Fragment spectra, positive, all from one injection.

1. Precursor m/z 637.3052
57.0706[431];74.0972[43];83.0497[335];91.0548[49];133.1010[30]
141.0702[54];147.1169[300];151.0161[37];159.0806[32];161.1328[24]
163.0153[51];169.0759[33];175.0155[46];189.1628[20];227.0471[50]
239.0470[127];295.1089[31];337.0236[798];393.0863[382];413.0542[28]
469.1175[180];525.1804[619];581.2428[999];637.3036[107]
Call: Best ion formula, uncertain: C33H51O8P2+. Elutes at 10.8 min.
Candidates for C33H50O8P2 [M+H]+, with the chance of each: CC(C)(C)c1ccc(OP2(=O)OCC3(CO2)COP(=O)(Oc2ccc(C(C)(C)C)cc2C(C)(C)C)OC3)c(C(C)(C)C)c1 49%; other 51%
Assigned peaks: 57.0706 C4H9+; 83.0497 C5H7O+; 91.0548 C7H7+; 141.0702 C11H9+; 147.1169 C11H15+; 163.0153 C5H8O4P+; 175.0155 C6H8O4P+; 227.0471 C10H12O4P+; 239.0470 C11H12O4P+; 337.0236 C11H15O8P2+; 393.0863 C15H23O8P2+; 469.1175 C21H27O8P2+; 525.1804 C25H35O8P2+; 581.2428 C29H43O8P2+; 637.3036 precursor

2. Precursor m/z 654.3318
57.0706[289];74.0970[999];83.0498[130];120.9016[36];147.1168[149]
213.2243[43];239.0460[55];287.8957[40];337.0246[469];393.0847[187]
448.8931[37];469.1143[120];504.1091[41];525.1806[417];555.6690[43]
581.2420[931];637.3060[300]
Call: Best ion formula, uncertain: C33H54NO8P2+. A better scan would help confirm this. Elutes at 10.8 min.
Assigned peaks: 57.0706 C4H9+; 83.0498 C5H7O+; 147.1168 C11H15+; 337.0246 C11H15O8P2+; 525.1806 C25H35O8P2+; 637.3060 C33H51O8P2+

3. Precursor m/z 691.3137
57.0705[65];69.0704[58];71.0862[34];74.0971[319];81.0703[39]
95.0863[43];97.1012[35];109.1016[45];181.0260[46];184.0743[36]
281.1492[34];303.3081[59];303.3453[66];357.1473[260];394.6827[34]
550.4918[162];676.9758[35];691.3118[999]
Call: Best ion formula, uncertain: C34H54NaO9P2+. Another ion of the same compound would help confirm this. Elutes at 10.8 min.

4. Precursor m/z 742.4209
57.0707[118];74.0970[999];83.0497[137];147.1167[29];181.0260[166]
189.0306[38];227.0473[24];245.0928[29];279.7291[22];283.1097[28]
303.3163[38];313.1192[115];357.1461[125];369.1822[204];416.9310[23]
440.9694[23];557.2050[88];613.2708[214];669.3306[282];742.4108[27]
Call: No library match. No confident formula. Fragments with one fitting formula: 83.0497 C5H7O+, 74.0970 C4H12N+. Elutes at 10.8 min.

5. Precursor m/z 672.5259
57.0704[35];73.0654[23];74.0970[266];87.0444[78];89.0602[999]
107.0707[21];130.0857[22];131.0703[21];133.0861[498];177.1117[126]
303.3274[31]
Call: Best ion formula, uncertain: C34H74NO11+. Likely class: Organooxygen compounds. Elutes at 10.8 min.
Assigned peaks: 87.0444 C4H7O2+; 89.0602 C4H9O2+; 133.0861 C6H13O3+; 177.1117 C8H17O4+

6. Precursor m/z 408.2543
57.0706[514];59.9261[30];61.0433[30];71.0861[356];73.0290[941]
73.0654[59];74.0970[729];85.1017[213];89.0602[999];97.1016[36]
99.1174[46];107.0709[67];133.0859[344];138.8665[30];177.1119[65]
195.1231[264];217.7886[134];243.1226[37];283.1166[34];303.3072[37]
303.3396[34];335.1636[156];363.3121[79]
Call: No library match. No confident formula. Fragments with one fitting formula: 133.0859 C6H13O3+, 107.0709 C4H11O3+, 89.0602 C4H9O2+, 85.1017 C6H13+, 74.0970 C4H12N+, 73.0654 C4H9O+, 73.0290 C3H5O2+, 71.0861 C5H11+. Often a marker: 133.0859 (polyethylene glycol unit), 89.0602 (polyethylene glycol unit); isomers are possible. Elutes at 10.8 min.

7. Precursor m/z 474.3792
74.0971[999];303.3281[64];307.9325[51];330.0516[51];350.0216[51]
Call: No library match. Ranked ion formulas (unconfirmed): C26H52NO6+ (52% of fragment height). Fragments with one fitting formula: 74.0971 C4H12N+. Elutes at 10.8 min.

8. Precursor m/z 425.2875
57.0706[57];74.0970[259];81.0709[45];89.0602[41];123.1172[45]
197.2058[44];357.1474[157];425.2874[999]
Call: The ion is C22H42NaO6+. Another ion of the same compound would help confirm this. Elutes at 10.8 min.

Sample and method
Source given for the study: environmental samples
MS platform: Q Exactive HF
Preparation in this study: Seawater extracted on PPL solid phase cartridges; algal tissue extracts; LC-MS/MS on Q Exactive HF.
Run details: water position: Benthos; material: seawater dissolved organic matter; extract: PPL solid phase extraction; setting: kelp forest site 2
Data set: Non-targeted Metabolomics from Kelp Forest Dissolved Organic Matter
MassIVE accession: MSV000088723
